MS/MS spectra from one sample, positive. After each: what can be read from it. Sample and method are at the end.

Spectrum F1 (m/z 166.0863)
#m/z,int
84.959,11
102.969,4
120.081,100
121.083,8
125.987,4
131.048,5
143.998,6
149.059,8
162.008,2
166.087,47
[M+H]+ of C9H11NO2, probably Phenylalanine, NC(Cc1ccccc1)C(=O)O. This scan alone may not settle the call. (p = 0.82). It comes off at 0.5 min.
Ranked candidates for C9H11NO2 [M+H]+: 0.82 Phenylalanine, NC(Cc1ccccc1)C(=O)O; 0.18 none of these
Annotated peaks: 166.087 precursor; 149.059 C9H9O2+ (loss of NH3); 131.048 C9H7O+ (loss of H2O + NH3); 120.081 C8H10N+ phenylalanine immonium

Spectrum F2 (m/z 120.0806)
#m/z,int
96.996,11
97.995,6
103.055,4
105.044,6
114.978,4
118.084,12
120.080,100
Best ion formula, uncertain: C8H10N+. This scan alone may not settle the call. It comes off at 0.5 min.

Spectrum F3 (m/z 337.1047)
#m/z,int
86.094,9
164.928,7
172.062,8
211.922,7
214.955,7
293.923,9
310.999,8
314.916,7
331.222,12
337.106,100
Ion formula C18H18NaO5+; adduct and structure open. This ion alone may not settle the call. It comes off at 0.6 min.

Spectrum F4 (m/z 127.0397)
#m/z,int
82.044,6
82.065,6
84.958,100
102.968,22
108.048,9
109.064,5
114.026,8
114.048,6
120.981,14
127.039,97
Best ion formula, uncertain: C6H7O3+. This scan alone may not settle the call. Much of the strong signal is not assigned to this ion. It comes off at 0.6 min.

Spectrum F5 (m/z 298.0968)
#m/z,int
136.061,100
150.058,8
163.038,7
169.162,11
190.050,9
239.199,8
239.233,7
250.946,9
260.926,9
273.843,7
[M+H]+ of C11H15N5O3S; a weak lead is 5'-methylthioadenosine, CSCC1OC(n2cnc3c(N)ncnc32)C(O)C1O or something close to it. (p = 0.55). It comes off at 1.0 min.
Ranked candidates for C11H15N5O3S [M+H]+: 0.33 5'-methylthioadenosine, CSCC1OC(n2cnc3c(N)ncnc32)C(O)C1O; 0.07 CSC1C(O)C(CO)OC1n1cnc2c(N)ncnc21; 0.06 CC1(n2cnc3c(N)ncnc32)OC(CO)C(O)C1S; 0.54 none of these
Annotated peaks: 150.058 C5H12NO2S+; 136.061 C5H6N5+

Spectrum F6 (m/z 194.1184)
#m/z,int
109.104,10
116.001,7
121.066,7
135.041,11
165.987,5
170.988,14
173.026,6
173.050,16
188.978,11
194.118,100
Best ion formula, uncertain: C11H16NO2+. This scan alone may not settle the call. It comes off at 1.2 min.

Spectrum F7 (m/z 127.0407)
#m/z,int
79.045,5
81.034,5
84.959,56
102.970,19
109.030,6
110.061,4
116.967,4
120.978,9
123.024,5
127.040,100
Likely inorganic or metal-containing ion. (p = 0.80). It comes off at 1.3 min.

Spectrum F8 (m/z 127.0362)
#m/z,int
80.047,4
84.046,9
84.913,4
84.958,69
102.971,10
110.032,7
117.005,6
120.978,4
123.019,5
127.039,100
Likely inorganic or metal-containing ion. (p = 0.80). It comes off at 1.5 min.

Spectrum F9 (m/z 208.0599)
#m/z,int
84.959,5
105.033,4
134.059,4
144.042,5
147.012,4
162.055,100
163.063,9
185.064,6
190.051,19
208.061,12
C10H10NO4+; most likely C10H9NO4 as [M+H]+. No structure assigned. (p = 0.87). It comes off at 1.5 min.
Annotated peaks: 208.061 precursor; 190.051 C10H8NO3+ (loss of H2O); 162.055 C9H8NO2+ (loss of CH2O2); 105.033 C7H5O+

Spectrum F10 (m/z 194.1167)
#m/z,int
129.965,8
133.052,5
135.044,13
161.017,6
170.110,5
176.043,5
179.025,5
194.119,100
Ion formula C11H16NO2+; adduct and structure open. This scan alone may not settle the call. It comes off at 1.6 min.

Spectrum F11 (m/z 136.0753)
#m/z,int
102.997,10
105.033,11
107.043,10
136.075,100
Best ion formula, uncertain: C8H10NO+. It comes off at 1.7 min.

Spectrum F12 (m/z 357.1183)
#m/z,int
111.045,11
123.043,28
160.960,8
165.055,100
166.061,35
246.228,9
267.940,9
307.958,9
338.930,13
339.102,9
C16H21O9+; most likely C16H20O9 as [M+H]+. No structure assigned. (p = 0.77). It comes off at 1.7 min.
Ranked candidates for C16H20O9 [M+H]+: 0.22 O=C(CCc1ccc(O)c(O)c1)OC1CC(O)(C(=O)O)CC(O)C1O; 0.78 none of these
Annotated peaks: 165.055 C9H9O3+; 123.043 C7H7O2+; 111.045 C6H7O2+

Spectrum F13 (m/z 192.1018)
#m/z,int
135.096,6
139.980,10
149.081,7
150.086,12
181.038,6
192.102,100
Best ion formula, uncertain: C11H14NO2+. It comes off at 2.0 min.

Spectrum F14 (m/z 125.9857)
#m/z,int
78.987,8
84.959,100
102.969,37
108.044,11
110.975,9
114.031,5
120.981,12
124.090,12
Reads as calcium adduct ion (CaC3H4NO2+). (p = 0.65). It comes off at 2.1 min.

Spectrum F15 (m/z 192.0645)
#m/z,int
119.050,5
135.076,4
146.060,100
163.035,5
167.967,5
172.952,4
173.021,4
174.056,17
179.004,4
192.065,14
C10H10NO3+; most likely C10H9NO3 as [M+H]+. No structure assigned. This scan alone may not settle the call. (p = 0.89). It comes off at 2.1 min.
Ranked candidates for C10H9NO3 [M+H]+: 0.13 (2-oxo-2,3-dihydro-1H-indol-3-yl)acetic acid, O=C(O)CC1C(O)=Nc2ccccc21; 0.05 5-hydroxyindole-3-acetic acid, O=C(O)Cc1c[nH]c2ccc(O)cc12; 0.82 none of these
Annotated peaks: 192.065 precursor; 174.056 C10H8NO2+ (loss of H2O); 146.060 C9H8NO+ (loss of CH2O2); 119.050 C8H7O+ (loss of C2H3NO2)

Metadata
Organism: Homo sapiens
Mass spectrometer: impact
This injection: extract: ethanol-water (9:1); time: day 18; material: feces; method: C18 reverse phase, ESI positive, Maxis Impact HD; clinical group: healthy
Project: Malawi Legume Study
MassIVE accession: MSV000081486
